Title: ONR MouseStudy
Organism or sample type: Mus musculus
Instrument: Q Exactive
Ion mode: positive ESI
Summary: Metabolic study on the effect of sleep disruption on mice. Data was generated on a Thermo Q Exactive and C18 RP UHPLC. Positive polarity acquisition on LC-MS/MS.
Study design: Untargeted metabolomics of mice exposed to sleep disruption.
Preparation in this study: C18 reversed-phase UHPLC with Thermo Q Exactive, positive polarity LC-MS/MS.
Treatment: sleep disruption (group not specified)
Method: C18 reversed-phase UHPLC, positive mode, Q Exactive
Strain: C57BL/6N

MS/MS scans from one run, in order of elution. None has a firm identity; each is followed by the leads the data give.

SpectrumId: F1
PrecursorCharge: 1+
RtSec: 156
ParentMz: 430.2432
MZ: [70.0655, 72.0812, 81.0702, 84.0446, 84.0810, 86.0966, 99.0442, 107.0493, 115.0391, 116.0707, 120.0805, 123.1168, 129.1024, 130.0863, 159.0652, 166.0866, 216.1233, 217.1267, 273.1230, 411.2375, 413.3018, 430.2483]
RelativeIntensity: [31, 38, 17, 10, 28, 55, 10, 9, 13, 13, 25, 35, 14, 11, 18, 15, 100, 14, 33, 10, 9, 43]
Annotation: Tentative composition C21H36NO8+. (p = 0.58).
Structure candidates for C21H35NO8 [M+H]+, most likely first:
- CC1(C)CC(OC(=O)CCCC(=O)O)CC(C)(C)N1CCOC(=O)CCCC(=O)O (in silico), p=0.14
- something else, p=0.86
Peak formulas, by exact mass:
- m/z 70.0655 C4H8N+
- m/z 72.0812 C4H10N+
- m/z 81.0702 C6H9+
- m/z 84.0446 C4H6NO+
- m/z 84.0810 C5H10N+
- m/z 86.0966 C5H12N+
- m/z 99.0442 C5H7O2+
- m/z 107.0493 C7H7O+
- m/z 115.0391 C5H7O3+
- m/z 116.0707 C5H10NO2+
- m/z 120.0805 C8H10N+
- m/z 123.1168 C9H15+
- m/z 130.0863 C6H12NO2+
- m/z 159.0652 C7H11O4+
- m/z 166.0866 C9H12NO2+
- m/z 216.1233 C10H18NO4+
- m/z 430.2483 C21H36NO8+ precursor

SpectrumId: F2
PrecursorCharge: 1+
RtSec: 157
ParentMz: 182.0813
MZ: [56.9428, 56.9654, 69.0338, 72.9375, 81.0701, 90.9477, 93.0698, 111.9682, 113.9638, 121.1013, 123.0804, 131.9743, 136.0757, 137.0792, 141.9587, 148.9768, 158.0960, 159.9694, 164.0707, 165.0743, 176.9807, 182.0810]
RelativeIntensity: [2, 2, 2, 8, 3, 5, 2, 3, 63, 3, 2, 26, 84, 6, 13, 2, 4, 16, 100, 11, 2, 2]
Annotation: Likely formula C9H11NO3 ([M+H]+, ion C9H12NO3+). (p = 0.90).
Peak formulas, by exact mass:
- m/z 136.0757 C8H10NO+ (CH2O2 lost)
- m/z 164.0707 C9H10NO2+ (H2O lost)
- m/z 182.0810 C9H12NO3+ precursor

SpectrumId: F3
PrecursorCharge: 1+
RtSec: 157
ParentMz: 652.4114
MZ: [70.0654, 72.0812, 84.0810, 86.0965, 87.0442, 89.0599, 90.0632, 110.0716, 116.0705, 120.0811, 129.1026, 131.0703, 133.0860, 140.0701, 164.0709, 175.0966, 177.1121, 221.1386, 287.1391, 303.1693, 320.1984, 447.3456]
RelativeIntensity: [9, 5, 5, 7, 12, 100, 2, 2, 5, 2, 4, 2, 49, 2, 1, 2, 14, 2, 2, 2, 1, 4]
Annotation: Likely HO-PEG14-OH, OCCOCCOCCOCCOCCOCCOCCOCCOCCOCCOCCOCCOCCOCCO (C28H58O15, [M+NH4]+). Likely class: Organooxygen compounds. (p = 0.83).
Structure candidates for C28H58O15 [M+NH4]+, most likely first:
- HO-PEG14-OH, OCCOCCOCCOCCOCCOCCOCCOCCOCCOCCOCCOCCOCCOCCO, p=0.83
- something else, p=0.17
Peak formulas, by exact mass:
- m/z 87.0442 C4H7O2+
- m/z 89.0599 C4H9O2+
- m/z 177.1121 C8H17O4+

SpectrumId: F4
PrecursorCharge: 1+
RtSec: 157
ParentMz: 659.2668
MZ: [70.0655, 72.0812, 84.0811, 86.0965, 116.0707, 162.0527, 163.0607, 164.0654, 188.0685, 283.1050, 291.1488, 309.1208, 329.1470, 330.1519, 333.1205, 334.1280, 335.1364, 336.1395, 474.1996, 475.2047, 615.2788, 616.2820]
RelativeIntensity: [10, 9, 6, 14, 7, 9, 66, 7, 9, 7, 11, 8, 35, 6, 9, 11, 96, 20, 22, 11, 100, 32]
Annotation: Tentative composition C33H40N4NaO9+. Likely class: Tetrapyrroles and derivatives. (p = 0.74).
Peak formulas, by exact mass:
- m/z 70.0655 C4H8N+
- m/z 72.0812 C4H10N+
- m/z 84.0811 C5H10N+
- m/z 86.0965 C5H12N+
- m/z 116.0707 C5H10NO2+
- m/z 162.0527 C7H9NNaO2+
- m/z 188.0685 C9H11NNaO2+
- m/z 291.1488 C19H19N2O+
- m/z 615.2788 C32H40N4NaO7+ (CO2 lost)

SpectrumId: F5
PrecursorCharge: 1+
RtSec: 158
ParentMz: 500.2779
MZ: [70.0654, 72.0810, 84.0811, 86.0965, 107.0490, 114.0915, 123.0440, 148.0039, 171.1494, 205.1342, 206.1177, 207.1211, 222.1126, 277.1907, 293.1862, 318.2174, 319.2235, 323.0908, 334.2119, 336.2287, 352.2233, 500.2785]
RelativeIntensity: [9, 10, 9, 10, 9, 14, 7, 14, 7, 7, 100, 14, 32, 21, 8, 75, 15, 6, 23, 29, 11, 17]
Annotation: Likely formula C27H37N3O6 ([M+H]+, ion C27H38N3O6+). Likely class: Phenols. (p = 0.79).
Structure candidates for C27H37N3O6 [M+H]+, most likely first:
- CC(=O)NCCCCN(CCCNC(=O)CCc1ccc(O)cc1)C(=O)CCc1ccc(O)c(O)c1 (in silico), p=0.11
- CC(=O)NCCCCN(CCCNC(=O)CCc1ccc(O)c(O)c1)C(=O)CCc1ccc(O)cc1 (in silico), p=0.03
- something else, p=0.86
Peak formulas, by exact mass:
- m/z 70.0654 C4H8N+
- m/z 72.0810 C4H10N+
- m/z 84.0811 C5H10N+
- m/z 86.0965 C5H12N+
- m/z 107.0490 C7H7O+
- m/z 114.0915 C6H12NO+
- m/z 123.0440 C7H7O2+
- m/z 171.1494 C9H19N2O+
- m/z 205.1342 C12H17N2O+
- m/z 206.1177 C12H16NO2+
- m/z 222.1126 C12H16NO3+
- m/z 277.1907 C16H25N2O2+
- m/z 293.1862 C16H25N2O3+
- m/z 318.2174 C18H28N3O2+ (C9H10O4 lost)
- m/z 334.2119 C18H28N3O3+ (C9H10O3 lost)
- m/z 336.2287 C18H30N3O3+ (C9H8O3 lost)
- m/z 352.2233 C18H30N3O4+ (C9H8O2 lost)
- m/z 500.2785 C27H38N3O6+ precursor

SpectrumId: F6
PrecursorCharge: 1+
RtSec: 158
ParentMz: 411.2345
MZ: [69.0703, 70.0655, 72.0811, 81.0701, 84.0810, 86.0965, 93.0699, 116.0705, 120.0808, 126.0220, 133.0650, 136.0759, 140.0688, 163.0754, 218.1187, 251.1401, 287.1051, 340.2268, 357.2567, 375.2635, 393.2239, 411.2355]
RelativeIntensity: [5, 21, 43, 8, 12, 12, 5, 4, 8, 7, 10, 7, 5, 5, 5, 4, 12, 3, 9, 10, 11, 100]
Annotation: Ranked ion formulas (unconfirmed): C17H35N2O9+ 0.16. Neutral losses: H2O to 393.2239. By mass alone: 136.0759 C8H10NO+, 120.0808 C8H10N+, 116.0705 C5H10NO2+, 93.0699 C7H9+, 86.0965 C5H12N+, 84.0810 C5H10N+, 81.0701 C6H9+, 72.0811 C4H10N+, 70.0655 C4H8N+, 69.0703 C5H9+.

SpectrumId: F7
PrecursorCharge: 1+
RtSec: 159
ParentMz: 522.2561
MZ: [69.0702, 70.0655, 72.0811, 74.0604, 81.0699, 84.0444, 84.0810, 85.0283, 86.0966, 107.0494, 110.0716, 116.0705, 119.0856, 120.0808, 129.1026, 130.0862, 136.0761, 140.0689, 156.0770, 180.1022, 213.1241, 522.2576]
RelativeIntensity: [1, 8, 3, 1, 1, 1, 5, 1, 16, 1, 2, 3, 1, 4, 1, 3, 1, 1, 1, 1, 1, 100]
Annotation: Likely formula C27H37N3O6 ([M+Na]+, ion C27H37N3NaO6+). Another ion of the same compound would help confirm this. (p = 0.74).
Peak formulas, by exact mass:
- m/z 69.0702 C5H9+
- m/z 70.0655 C4H8N+
- m/z 72.0811 C4H10N+
- m/z 74.0604 C3H8NO+
- m/z 81.0699 C6H9+
- m/z 84.0444 C4H6NO+
- m/z 84.0810 C5H10N+
- m/z 85.0283 C4H5O2+
- m/z 86.0966 C5H12N+
- m/z 107.0494 C7H7O+
- m/z 110.0716 C5H8N3+
- m/z 116.0705 C5H10NO2+
- m/z 119.0856 C9H11+
- m/z 120.0808 C8H10N+
- m/z 129.1026 C6H13N2O+
- m/z 130.0862 C6H12NO2+
- m/z 136.0761 C8H10NO+
- m/z 140.0689 C5H11NNaO2+
- m/z 156.0770 C6H10N3O2+
- m/z 180.1022 C10H14NO2+
- m/z 522.2576 C27H37N3NaO6+ precursor

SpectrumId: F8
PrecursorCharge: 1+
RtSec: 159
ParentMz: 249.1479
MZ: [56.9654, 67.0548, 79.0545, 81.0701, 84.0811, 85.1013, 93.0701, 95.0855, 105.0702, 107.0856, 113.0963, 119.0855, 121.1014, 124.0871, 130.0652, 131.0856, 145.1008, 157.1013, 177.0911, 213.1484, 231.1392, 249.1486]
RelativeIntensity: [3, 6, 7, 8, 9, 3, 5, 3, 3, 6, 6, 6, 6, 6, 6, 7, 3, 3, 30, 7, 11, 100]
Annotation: By mass alone: 157.1013 C12H13+, 145.1008 C11H13+, 131.0856 C10H11+, 119.0855 C9H11+, 113.0963 C7H13O+, 107.0856 C8H11+, 105.0702 C8H9+, 95.0855 C7H11+, 93.0701 C7H9+, 85.1013 C6H13+, 84.0811 C5H10N+, 81.0701 C6H9+, 79.0545 C6H7+, 67.0548 C5H7+.
